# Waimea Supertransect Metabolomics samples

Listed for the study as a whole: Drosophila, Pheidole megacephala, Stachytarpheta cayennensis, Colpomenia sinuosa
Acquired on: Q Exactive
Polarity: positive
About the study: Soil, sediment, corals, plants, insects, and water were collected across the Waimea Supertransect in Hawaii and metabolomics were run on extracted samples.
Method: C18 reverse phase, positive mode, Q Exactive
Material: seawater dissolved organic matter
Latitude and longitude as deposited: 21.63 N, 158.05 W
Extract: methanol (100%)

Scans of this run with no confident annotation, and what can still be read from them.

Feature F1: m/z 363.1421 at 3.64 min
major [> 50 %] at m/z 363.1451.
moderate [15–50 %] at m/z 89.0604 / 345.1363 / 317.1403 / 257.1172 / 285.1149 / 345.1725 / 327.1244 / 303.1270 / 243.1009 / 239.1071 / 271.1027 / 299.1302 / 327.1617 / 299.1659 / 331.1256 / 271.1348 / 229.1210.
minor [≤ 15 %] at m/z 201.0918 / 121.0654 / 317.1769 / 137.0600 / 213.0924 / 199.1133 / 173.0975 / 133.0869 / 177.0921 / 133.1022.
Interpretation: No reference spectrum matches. No confident formula. Fragments with one fitting formula: 133.1022 C10H13+, 133.0869 C6H13O3+, 121.0654 C8H9O+, 89.0604 C4H9O2+. Often a marker: 133.0869 (polyethylene glycol unit), 89.0604 (polyethylene glycol unit); isomers are possible.

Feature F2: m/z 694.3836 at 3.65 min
major [> 50 %] at m/z 117.0551 [C5H9O3+] / 103.0396 [C4H7O3+].
moderate [15–50 %] at m/z 89.0604 [C4H9O2+] / 87.0447 [C4H7O2+] / 133.0864 [C6H13O3+] / 131.0707 [C6H11O3+] / 99.0448 [C5H7O2+].
minor [≤ 15 %] at m/z 161.0806 [C7H13O4+] / 175.0973 [C8H15O4+] / 177.1131 [C8H17O4+] / 147.0658 [C6H11O4+] / 103.0760 [C5H11O2+] / 117.0916 / 694.3909 [C29H60NO17+ precursor] / 95.0495 / 121.0862 / 217.1248 / 313.0695 / 191.0907 / 207.0650 / 261.1076 / 396.0121 / 429.0831 / 214.2352 / 181.0514 / 207.1216.
Interpretation: Tentatively COC(=O)COCCOCCOCCOCCOCCOCCOCCOCCOCCOCCOCCOCCOCC(=O)O (C29H56O17, [M+NH4]+). Likely class: Carboxylic acids and derivatives. Estimated probability 0.62.
Possible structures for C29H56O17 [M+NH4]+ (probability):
COC(=O)COCCOCCOCCOCCOCCOCCOCCOCCOCCOCCOCCOCCOCC(=O)O, p=0.62
none of these, p=0.38

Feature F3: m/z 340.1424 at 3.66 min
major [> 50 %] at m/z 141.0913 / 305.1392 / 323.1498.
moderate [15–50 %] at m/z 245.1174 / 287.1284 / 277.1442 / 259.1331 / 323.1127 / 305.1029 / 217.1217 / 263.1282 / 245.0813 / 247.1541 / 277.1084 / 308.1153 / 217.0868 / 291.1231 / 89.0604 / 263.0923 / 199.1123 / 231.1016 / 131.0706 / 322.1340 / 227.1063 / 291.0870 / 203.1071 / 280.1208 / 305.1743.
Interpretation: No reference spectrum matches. No confident formula. Neutral losses: H2O to 322.1340. Fragments with one fitting formula: 89.0604 C4H9O2+. Often a marker: 89.0604 (polyethylene glycol unit); isomers are possible.
